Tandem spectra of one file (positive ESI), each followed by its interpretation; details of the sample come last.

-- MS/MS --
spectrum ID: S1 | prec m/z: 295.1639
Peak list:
96.0385  19
97.0753  35 C5H9N2+
101.0588  17 C5H9O2+
120.0790  27 C8H10N+
133.0746  27 C8H9N2+
135.0920  18 C8H11N2+
136.0746  48 C8H10NO+
137.0803  19
139.0396  29 C7H7O3+
147.0405  20 C4H7N2O4+
149.1070  20 C9H13N2+
150.0855  28
153.0008  20
162.0955  16
163.0394  17 C9H7O3+
166.0530  22
166.0870  18
167.0867  18
173.0668  17
175.0374  18
176.0679  21
178.1168  20
187.0696  16 C7H11N2O4+
195.1124  73 C10H15N2O2+
196.1178  23
197.1265  47 C10H17N2O2+ (C5H6O2 lost)
204.0620  18
207.0648  19 C11H11O4+ (C4H12N2 lost)
215.0054  16
229.0929  18
232.1005  23
237.1225  40 C12H17N2O3+ (C3H6O lost)
260.0994  15
267.1113  17
278.1180  16
295.1636  100 precursor
Assignment: Likely H-Tyr-Leu-OH, CC(C)CC(NC(=O)C(N)Cc1ccc(O)cc1)C(=O)O or a close isomer (C15H22N2O4, [M+H]+). Class: Carboxylic acids and derivatives. This scan alone may not settle the call. Confidence 0.82. RT = 2.2 min

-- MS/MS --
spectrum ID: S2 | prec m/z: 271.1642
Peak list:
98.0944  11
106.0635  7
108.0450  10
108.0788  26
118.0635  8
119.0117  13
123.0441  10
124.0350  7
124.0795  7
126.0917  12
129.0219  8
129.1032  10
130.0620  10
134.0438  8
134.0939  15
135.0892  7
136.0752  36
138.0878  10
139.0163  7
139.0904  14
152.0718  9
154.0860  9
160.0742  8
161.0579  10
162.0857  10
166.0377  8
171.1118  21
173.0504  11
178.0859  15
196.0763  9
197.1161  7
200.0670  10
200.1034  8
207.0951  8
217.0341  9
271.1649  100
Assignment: Ion formula probably C13H23N2O4+. This scan alone may not settle the call. RT = 2.3 min

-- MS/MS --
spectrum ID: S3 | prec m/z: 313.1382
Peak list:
101.0609  57
108.0435  35 C6H6NO+
110.0652  30
114.0858  32
129.1040  39
135.1002  31 C6H15O3+
136.0403  31
136.0753  26 C8H10NO+
143.1216  32
147.0584  31
156.0794  26 C11H10N+
162.0894  77 C10H12NO+
164.1033  61
174.0914  51 C11H12NO+
176.1111  34
179.0766  34
180.1008  56 C10H14NO2+
187.1167  26
189.1010  28 C11H13N2O+
190.0845  54 C11H12NO2+
192.1003  100 C11H14NO2+
194.1256  25
196.0966  43 C10H14NO3+
198.0750  26 C9H12NO4+
206.1190  26
208.0947  95 C11H14NO3+
218.0803  78 C12H12NO3+ (C2H9NO3 lost)
219.0831  26
231.1119  33 C13H15N2O2+ (CH6O4 lost)
232.0969  51 C13H14NO3+ (CH7NO3 lost)
235.1034  44
236.0936  94
237.0896  28
250.1081  50 C13H16NO4+ (CH5NO2 lost)
260.0910  83 C14H14NO4+ (2 H2O + NH3 lost)
261.0908  30
Assignment: Ion formula probably C14H21N2O6+. This scan alone may not settle the call. Confidence 0.87. RT = 2.3 min

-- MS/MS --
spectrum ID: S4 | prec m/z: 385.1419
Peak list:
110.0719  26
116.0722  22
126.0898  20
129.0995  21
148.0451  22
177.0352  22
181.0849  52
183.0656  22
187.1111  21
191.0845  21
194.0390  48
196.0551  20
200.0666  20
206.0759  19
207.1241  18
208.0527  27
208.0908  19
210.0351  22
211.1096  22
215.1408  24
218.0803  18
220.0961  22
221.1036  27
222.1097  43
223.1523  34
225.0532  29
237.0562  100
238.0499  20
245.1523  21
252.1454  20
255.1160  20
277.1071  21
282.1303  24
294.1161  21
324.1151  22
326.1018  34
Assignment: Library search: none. Candidate ion formulas, none certain: C17H25N2O6S+ (score 0.16, explains 92%). RT = 2.3 min

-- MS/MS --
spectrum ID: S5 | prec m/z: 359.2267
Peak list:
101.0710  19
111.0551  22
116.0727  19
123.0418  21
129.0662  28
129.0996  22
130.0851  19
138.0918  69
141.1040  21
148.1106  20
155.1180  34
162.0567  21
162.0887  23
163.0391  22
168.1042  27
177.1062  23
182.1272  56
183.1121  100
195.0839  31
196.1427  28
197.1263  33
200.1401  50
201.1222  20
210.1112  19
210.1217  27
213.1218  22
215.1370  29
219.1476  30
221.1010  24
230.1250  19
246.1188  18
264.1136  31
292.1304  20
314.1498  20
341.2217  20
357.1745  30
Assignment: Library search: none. No formula scored well. Fragments with one fitting formula: 155.1180 C8H15N2O+, 138.0918 C8H12NO+, 111.0551 C5H7N2O+, 101.0710 C4H9N2O+. RT = 2.4 min

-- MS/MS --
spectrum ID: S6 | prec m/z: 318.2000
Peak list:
96.0458  6
98.0578  8
102.0539  7 C4H8NO2+
110.0715  8 C5H8N3+
114.0912  17 C6H12NO+
116.0653  6
132.0819  9
133.0323  7
138.0918  8 C8H12NO+
141.1050  8
143.1165  19 C7H15N2O+
150.0580  9
159.1109  100 C7H15N2O2+
160.1132  16
173.1264  23 C8H17N2O2+
174.1107  7 C8H16NO3+
174.1334  11
176.0704  7
178.0787  7
184.0836  9
191.0892  7
192.0621  9 C5H10N3O5+
199.1124  7
209.1686  7
214.1233  11
216.1015  7
226.0835  7
228.0892  6
257.1336  6
258.1273  8
261.1314  7
270.1117  7
295.0648  6
300.1307  6
302.1527  9
316.1534  12
Assignment: Likely formula C14H27N3O5 ([M+H]+, ion C14H28N3O5+). This scan alone may not settle the call. Confidence 0.92. RT = 2.5 min.
Ranked candidates for C14H27N3O5 [M+H]+: Ser-Val-Ile, CCC(C)C(NC(=O)C(NC(=O)C(N)CO)C(C)C)C(=O)O: 6%; Ser-Val-Leu, CC(C)CC(NC(=O)C(NC(=O)C(N)CO)C(C)C)C(=O)O: 5%; Ser-Leu-Val, CC(C)CC(NC(=O)C(N)CO)C(=O)NC(C(=O)O)C(C)C: 3%; not listed: 86%

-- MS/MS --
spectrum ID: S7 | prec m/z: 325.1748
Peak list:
101.0594  4
107.0608  12 C6H7N2+
108.0452  5 C6H6NO+
110.0675  4
112.0812  4
116.0715  4
120.0809  3
129.1097  4
136.0739  5 C8H10NO+
158.0855  3
160.1056  3
162.1063  4
163.0862  7 C9H11N2O+
164.0715  5
165.1039  3
167.0944  3
172.0736  4
178.1364  4
180.0979  3
182.1166  4
184.0385  6
185.1687  4
189.0998  27
190.1045  4
191.0004  3
207.1112  100 C11H15N2O2+
208.1124  12
209.1150  4
210.1122  3
225.1212  15 C11H17N2O3+
226.1248  5
244.1043  4
260.1256  4
279.1740  3
323.1274  4
325.1739  72 precursor
Assignment: Ion formula probably C16H25N2O5+. Confidence 0.84. RT = 2.5 min

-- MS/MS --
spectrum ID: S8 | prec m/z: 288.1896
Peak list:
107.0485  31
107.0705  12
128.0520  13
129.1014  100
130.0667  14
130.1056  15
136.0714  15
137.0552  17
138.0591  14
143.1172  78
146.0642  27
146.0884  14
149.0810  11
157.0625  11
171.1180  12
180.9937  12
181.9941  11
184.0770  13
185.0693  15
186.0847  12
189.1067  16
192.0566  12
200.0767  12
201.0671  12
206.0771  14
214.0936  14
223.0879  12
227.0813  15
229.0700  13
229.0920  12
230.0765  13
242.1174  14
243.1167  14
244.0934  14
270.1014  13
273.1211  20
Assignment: Ion formula C13H26N3O4+; adduct and structure open. This scan alone may not settle the call. Some main peaks are unassigned, so the spectrum may be mixed. RT = 2.5 min

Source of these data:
Organisms in the study include: Homo sapiens, Rattus norvegicus
Mass spectrometer: maXis
Preparation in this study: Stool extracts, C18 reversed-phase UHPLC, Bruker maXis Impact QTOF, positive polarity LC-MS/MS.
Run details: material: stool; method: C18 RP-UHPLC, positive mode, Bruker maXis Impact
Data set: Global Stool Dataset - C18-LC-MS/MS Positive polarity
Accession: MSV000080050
